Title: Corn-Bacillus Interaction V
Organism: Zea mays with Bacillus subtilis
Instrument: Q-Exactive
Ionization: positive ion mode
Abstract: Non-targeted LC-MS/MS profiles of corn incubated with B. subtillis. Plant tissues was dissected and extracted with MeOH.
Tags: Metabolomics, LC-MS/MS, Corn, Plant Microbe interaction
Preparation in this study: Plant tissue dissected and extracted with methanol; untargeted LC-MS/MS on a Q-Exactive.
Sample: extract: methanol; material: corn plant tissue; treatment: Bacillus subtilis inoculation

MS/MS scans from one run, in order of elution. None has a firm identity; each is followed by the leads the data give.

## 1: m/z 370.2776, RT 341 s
76.022:7[C2H6NS+] 81.070:18[C6H9+] 83.086:10[C6H11+] 87.026:11[C4H7S+] 93.070:7[C7H9+] 95.086:23[C7H11+] 97.101:7[C7H13+] 109.101:10[C8H13+] 121.101:7[C9H13+] 266.284:25[C18H36N+] 267.292:6 307.244:7[C20H35S+ (CH5NO2 lost)] 324.273:12[C20H38NS+ (CH2O2 lost)] 370.277:100[C21H40NO2S+ (precursor)]
ID: Tentative composition C21H40NO2S+.
Chance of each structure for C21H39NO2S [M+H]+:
CCCCCCCCC=CCCCCCCCC1NC(C(=O)O)CS1 (in silico) (21%)
other (79%)

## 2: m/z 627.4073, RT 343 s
89.061:6[C4H9O2+] 133.087:5 185.044:3[C8H9O5+] 203.053:9[C6H12NaO6+] 244.137:4 262.148:4 280.157:2 290.143:4 308.149:27 309.157:4 326.164:2 401.215:26[C18H34NaO8+] 402.225:6[C20H34O8+•] 627.408:100[C32H60NaO10+ (precursor)]
ID: Ion C32H60NaO10+, likely [M+Na]+ of C32H60O10; structure open. This ion alone may not settle the call.

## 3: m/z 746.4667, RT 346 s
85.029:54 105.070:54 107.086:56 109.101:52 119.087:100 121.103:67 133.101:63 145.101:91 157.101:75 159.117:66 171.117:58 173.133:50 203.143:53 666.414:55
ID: Fragments with one fitting formula: 173.133 C13H17+, 171.117 C13H15+, 159.117 C12H15+, 157.101 C12H13+, 145.101 C11H13+, 133.101 C10H13+, 109.101 C8H13+, 107.086 C8H11+, 105.070 C8H9+, 85.029 C4H5O2+.

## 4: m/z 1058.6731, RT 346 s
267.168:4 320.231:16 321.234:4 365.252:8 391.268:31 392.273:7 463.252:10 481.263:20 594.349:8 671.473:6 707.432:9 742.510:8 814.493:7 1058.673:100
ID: Ion C53H93N7NaO13+, likely [M+Na]+ of C53H93N7O13; structure open.
Chance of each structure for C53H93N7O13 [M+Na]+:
Surfactin C, CC(C)CCCCCCCCCC1CC(O)=NC(CCC(=O)O)C(O)=NC(CC(C)C)C(O)=NC(CC(C)C)C(O)=NC(C(C)C)C(O)=NC(CC(=O)O)C(O)=NC(CC(C)C)C(O)=NC(CC(C)C)C(=O)O1 (18%)
CC(C)CCCCCCCCCCC1OC(=O)C(CC(C)C)NC(=O)C(CC(C)C)NC(=O)C(CC(=O)O)NC(=O)C(C(C)C)NC(=O)C(CC(C)C)NC(=O)C(CC(C)C)NC(=O)C(CCC(=O)O)NC1=O (10%)
CCCCCCCCCCCCC1CC(=O)NC(CCC(=O)O)C(=O)NC(CC(C)C)C(=O)NC(CC(C)C)C(=O)NC(C(C)C)C(=O)NC(CC(=O)O)C(=O)NC(CC(C)C)C(=O)NC(CC(C)C)C(=O)O1 (7%)
CCC(C)CCCCCCCCC1CC(O)=NC(CCC(=O)O)C(O)=NC(CC(C)C)C(O)=NC(CC(C)C)C(O)=NC(C(C)C)C(O)=NC(CC(=O)O)C(O)=NC(CC(C)C)C(O)=NC(CC(C)C)C(=O)O1 (6%)
CCC(C)CCCCCCCCC1CC(=O)NC(CCC(=O)O)C(=O)NC(CC(C)C)C(=O)NC(CC(C)C)C(=O)NC(C(C)C)C(=O)NC(CC(=O)O)C(=O)NC(CC(C)C)C(=O)NC(C(C)CC)C(=O)O1 (5%)
other (54%)

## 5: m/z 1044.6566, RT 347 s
219.994:3 301.173:3 320.234:10 365.253:4 391.275:13[C26H35N2O+] 392.272:5[C27H36O2+•] 415.118:3 463.259:10 481.275:14 575.514:13 576.517:5 672.502:3 693.422:5 1044.656:100[C52H91N7NaO13+ (precursor)]
ID: Ion C52H91N7NaO13+, likely [M+Na]+ of C52H91N7O13; structure open.
Chance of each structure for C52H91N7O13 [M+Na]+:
Surfactin B, CC(C)CCCCCCCCC1CC(=O)NC(CCC(=O)O)C(=O)NC(CC(C)C)C(=O)NC(CC(C)C)C(=O)NC(C(C)C)C(=O)NC(CC(=O)O)C(=O)NC(CC(C)C)C(=O)NC(CC(C)C)C(=O)O1 (13%)
Surfactin, CCCCCCCCCCCC1CC(=O)NC(CCC(=O)O)C(=O)NC(CC(C)C)C(=O)NC(CC(C)C)C(=O)NC(C(C)C)C(=O)NC(CC(=O)O)C(=O)NC(CC(C)C)C(=O)NC(CC(C)C)C(=O)O1 (9%)
CC(C)CCCCCCCCCC1CC(=O)NC(CCC(=O)O)C(=O)NC(CC(C)C)C(=O)NC(CC(C)C)C(=O)NC(C(C)C)C(=O)NC(CC(=O)O)C(=O)NC(CC(C)C)C(=O)NC(C(C)C)C(=O)O1 (8%)
CCC(C)C1NC(=O)C(CC(C)C)NC(=O)C(CC(=O)O)NC(=O)C(C(C)C)NC(=O)C(CC(C)C)NC(=O)C(CC(C)C)NC(=O)C(CCC(=O)O)NC(=O)CC(CCCCCCCCC(C)C)OC1=O (4%)
CCC(C)CCCCCCCCC1CC(=O)NC(CCC(=O)O)C(=O)NC(CC(C)C)C(=O)NC(CC(C)C)C(=O)NC(C(C)C)C(=O)NC(CC(=O)O)C(=O)NC(CC(C)C)C(=O)NC(C(C)C)C(=O)O1 (3%)
other (63%)

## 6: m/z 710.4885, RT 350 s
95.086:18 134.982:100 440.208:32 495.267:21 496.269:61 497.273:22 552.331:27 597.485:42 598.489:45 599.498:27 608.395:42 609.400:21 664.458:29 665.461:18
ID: Fragments with one fitting formula: 95.086 C7H11+.

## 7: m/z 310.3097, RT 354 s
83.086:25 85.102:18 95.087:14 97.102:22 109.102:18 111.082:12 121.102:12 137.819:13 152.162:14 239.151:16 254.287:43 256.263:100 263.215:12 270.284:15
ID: Fragments with one fitting formula: 109.102 C8H13+, 97.102 C7H13+, 85.102 C6H13+, 83.086 C6H11+.

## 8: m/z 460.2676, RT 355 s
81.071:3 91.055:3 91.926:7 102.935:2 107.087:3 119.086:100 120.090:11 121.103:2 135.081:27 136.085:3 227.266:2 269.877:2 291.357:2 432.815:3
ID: Fragments with one fitting formula: 135.081 C9H11O+, 119.086 C9H11+.
